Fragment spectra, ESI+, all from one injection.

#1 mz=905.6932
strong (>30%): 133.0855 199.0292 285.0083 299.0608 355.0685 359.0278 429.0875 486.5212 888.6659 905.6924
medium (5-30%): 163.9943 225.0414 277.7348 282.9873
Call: Losses from the precursor: NH3 to 888.6659. No confident formula. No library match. RT 96 s. CE 35.

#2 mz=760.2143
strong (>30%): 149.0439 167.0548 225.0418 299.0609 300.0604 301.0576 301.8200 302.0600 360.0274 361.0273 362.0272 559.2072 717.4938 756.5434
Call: No confident formula. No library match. RT 96 s. CE 35.

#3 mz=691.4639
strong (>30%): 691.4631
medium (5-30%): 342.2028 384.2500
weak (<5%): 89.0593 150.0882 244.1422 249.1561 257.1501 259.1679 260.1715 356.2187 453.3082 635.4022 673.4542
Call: Losses from the precursor: C4H8 to 635.4022. No confident formula. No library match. RT 103 s. CE 35.

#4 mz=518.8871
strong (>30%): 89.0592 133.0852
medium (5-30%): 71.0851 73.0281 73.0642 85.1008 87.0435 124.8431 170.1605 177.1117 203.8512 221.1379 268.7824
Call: Reads as multiply charged ion. This ion alone may not settle the call. The spectrum may be mixed. RT 115 s. CE 35.

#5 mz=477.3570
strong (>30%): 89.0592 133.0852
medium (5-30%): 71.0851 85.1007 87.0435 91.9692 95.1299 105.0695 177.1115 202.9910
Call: No confident formula. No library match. RT 118 s. CE 35.

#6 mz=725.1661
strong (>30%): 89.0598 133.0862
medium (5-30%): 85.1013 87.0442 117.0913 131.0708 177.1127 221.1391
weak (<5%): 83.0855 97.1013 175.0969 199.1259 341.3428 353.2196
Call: No confident formula. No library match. RT 121 s. CE 35.

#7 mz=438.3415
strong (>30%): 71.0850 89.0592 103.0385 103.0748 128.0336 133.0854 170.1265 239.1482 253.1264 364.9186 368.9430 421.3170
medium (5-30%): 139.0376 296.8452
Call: Tentative composition C22H48NO7+. RT 123 s. CE 35.
Peak formulas, by exact mass: 71.0850 C5H11+; 89.0592 C4H9O2+; 103.0385 C4H7O3+; 103.0748 C5H11O2+; 133.0854 C6H13O3+; 139.0376 C7H7O3+; 239.1482 C10H23O6+; 253.1264 C10H21O7+

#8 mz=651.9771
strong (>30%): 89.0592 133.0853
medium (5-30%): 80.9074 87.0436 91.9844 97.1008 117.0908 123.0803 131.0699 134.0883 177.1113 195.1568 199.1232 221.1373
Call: No confident formula. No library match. RT 123 s. CE 35.

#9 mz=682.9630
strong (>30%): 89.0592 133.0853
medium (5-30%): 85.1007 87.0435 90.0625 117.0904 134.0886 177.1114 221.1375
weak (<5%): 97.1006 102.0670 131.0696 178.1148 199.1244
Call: No confident formula. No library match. RT 124 s. CE 35.

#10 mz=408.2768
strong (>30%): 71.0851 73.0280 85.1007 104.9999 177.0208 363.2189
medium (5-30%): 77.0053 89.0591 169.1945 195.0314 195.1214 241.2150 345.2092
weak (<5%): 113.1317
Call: Tentative composition C20H42NO5S+. RT 124 s. CE 35.
Peak formulas, by exact mass: 71.0851 C5H11+; 73.0280 C3H5O2+; 77.0053 C2H5OS+; 85.1007 C6H13+; 104.9999 C3H5O2S+; 113.1317 C8H17+; 169.1945 C12H25+; 177.0208 C6H9O4S+; 195.0314 C6H11O5S+; 195.1214 C8H19O5+; 241.2150 C15H29O2+; 363.2189 C18H35O5S+

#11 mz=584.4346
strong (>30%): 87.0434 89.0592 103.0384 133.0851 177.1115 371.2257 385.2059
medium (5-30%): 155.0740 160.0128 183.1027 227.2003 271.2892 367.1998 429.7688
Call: Tentative composition C29H62NO10+. RT 126 s. CE 35.
Peak formulas, by exact mass: 87.0434 C4H7O2+; 89.0592 C4H9O2+; 103.0384 C4H7O3+; 133.0851 C6H13O3+; 177.1115 C8H17O4+; 183.1027 C13H13N+•; 227.2003 C14H27O2+; 371.2257 C16H35O9+; 385.2059 C16H33O10+

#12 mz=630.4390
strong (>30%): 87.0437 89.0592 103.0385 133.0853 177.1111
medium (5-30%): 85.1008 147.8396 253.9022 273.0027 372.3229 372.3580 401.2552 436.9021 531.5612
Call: No confident formula. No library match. RT 134 s. CE 35.

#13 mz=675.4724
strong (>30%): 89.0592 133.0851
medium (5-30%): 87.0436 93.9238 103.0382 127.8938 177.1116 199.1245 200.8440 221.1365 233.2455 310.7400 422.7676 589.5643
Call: No confident formula. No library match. The spectrum may be mixed. RT 138 s. CE 35.

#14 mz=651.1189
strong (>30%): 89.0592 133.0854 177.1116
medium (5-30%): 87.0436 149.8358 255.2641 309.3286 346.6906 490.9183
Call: Formula candidates: C28H27O18+, score 0.28. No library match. RT 153 s. CE 35.

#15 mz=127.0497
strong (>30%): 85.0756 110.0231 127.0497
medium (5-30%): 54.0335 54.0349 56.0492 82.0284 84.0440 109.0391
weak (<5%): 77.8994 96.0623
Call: Losses from the precursor: NH3 to 110.0231, H2O to 109.0391, HNCO to 84.0440, CH3NO to 82.0284. No confident formula. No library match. RT 176 s. CE 35.

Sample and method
Species: Homo sapiens
MS platform: Obitrap ID-X Tribrid
Material: tibial bone
Method: HILIC, positive ESI, metabolomics
Time: 2-10 days (fresh, pre-placement)
Decomposition stage: Fresh
Clinical group: deceased body donor
Title: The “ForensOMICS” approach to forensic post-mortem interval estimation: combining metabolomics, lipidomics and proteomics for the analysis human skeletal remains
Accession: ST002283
